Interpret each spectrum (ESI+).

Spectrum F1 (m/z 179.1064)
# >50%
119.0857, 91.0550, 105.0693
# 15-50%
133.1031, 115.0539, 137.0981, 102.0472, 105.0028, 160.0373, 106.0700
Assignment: The ion is C11H15O2+. RT = 3.4 min

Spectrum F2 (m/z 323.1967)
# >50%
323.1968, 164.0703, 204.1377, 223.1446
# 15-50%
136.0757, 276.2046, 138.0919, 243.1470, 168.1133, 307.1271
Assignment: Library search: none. Candidate ion formulas, none certain: C17H27N2O4+ 0.13. By mass alone: 138.0919 C8H12NO+. RT = 3.6 min

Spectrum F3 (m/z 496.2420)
# >50%
496.2410 [C27H34N3O6+ precursor], 408.1420 [C23H22NO6+]
# 15-50%
175.0390 [C10H7O3+], 409.1476, 351.0871 [C20H15O6+]
# 4-15%
283.0955 [C17H15O4+], 479.2210, 149.0603 [C9H9O2+], 309.0751 [C18H13O5+], 161.0576 [C8H7N3O+•]
Assignment: Ion C27H34N3O6+, likely [M+H]+ of C27H33N3O6; structure open. RT = 3.6 min.
Chance of each structure for C27H33N3O6 [M+H]+: COc1ccc2cc1Oc1cc(cc(OC)c1O)C=CC(=O)NCCCCNCCCNC(=O)C=C2 (7%) | COc1cc2cc(OC)c1C=CC(=O)NCCCCNCCCNC(=O)C=Cc1ccc(O)c(c1)O2 (4%) | COc1cc2ccc1Oc1cc(cc(OC)c1O)C=CC(=O)NCCCCNCCCNC(=O)C=C2 (in silico) (4%) | none of these (85%)

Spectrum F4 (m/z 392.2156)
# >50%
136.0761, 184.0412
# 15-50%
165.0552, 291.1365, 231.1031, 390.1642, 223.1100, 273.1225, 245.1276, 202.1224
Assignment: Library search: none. No confident formula. By mass alone: 136.0761 C8H10NO+. RT = 3.6 min

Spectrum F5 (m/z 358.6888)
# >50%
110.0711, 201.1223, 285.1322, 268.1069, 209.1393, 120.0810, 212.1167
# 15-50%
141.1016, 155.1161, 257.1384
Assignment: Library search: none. No confident formula. By mass alone: 120.0810 C8H10N+, 110.0711 C5H8N3+. RT = 3.7 min

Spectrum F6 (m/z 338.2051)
# >50%
161.1071 [C10H13N2+], 320.1961 [C15H27N3NaO3+], 196.0962 [C10H14NO3+]
# 15-50%
142.0487, 181.0973 [C9H13N2O2+], 175.1232 [C11H15N2+], 114.0549 [C5H8NO2+], 338.2005, 197.0793 [C8H14NaO4+], 162.1117
Assignment: Ion formula probably C15H29N3NaO4+. This spectrum alone may not be enough to confirm it. RT = 3.7 min

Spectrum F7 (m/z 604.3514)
# >50%
133.0857 [C6H13O3+], 587.3247 [C26H51O14+], 155.0703 [C8H11O3+], 99.0438 [C5H7O2+]
# 15-50%
177.1110 [C8H17O4+], 588.3273, 305.1565, 602.2559, 173.0804 [C8H13O4+], 543.2988 [C24H47O13+]
Assignment: Ion formula probably C26H54NO14+. This scan alone may not settle the call. RT = 3.7 min

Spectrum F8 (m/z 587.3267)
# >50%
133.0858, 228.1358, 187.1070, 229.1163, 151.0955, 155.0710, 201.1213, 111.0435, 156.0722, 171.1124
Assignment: Ion formula probably C26H51O14+. Another ion of the same compound would help confirm this. Much of the strong signal is not assigned to this ion. RT = 3.8 min

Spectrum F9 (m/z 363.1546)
# >50%
194.0793, 152.0710 [C8H10NO2+], 284.0919 [C16H14NO4+]
# 15-50%
256.0974 [C15H14NO3+], 120.0819, 186.0928, 343.1292, 166.0868 [C9H12NO2+], 258.1111 [C15H16NO3+], 153.0666 [C7H9N2O2+]
Assignment: Ion formula probably C18H23N2O6+. RT = 3.8 min

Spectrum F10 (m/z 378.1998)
# >50%
332.1958 [C18H26N3O3+], 378.2016, 286.1926 [C17H24N3O+]
# 15-50%
120.0818, 135.0445 [C8H7O2+], 187.1432 [C9H19N2O2+], 146.0935, 346.1514 [C18H22N2O5+•], 345.1398, 333.1962
Assignment: Ion formula probably C19H28N3O5+. This scan alone may not settle the call. RT = 3.8 min

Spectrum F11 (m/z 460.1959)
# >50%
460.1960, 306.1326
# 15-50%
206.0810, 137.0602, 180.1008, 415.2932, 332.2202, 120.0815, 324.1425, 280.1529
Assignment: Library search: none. No confident formula. By mass alone: 120.0815 C8H10N+. RT = 3.9 min

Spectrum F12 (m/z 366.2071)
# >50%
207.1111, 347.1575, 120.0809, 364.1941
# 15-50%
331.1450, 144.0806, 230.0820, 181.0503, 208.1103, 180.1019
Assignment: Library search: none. No confident formula. By mass alone: 144.0806 C10H10N+, 120.0809 C8H10N+. RT = 3.9 min

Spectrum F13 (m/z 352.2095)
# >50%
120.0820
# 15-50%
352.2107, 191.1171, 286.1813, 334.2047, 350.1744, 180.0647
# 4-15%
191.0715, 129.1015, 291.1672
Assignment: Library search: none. No confident formula. RT = 3.9 min

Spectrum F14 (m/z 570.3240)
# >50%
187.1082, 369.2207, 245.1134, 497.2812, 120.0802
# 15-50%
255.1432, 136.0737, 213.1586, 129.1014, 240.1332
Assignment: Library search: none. No confident formula. By mass alone: 120.0802 C8H10N+. RT = 3.9 min

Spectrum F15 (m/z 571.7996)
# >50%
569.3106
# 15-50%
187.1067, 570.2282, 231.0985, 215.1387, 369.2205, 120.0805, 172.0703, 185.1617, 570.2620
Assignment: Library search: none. No confident formula. By mass alone: 120.0805 C8H10N+. RT = 3.9 min

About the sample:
Organism: Homo sapiens
Instrument: maXis
Material: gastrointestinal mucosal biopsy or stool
Method: aqueous extract, maXis
Title: Human dataset
Repository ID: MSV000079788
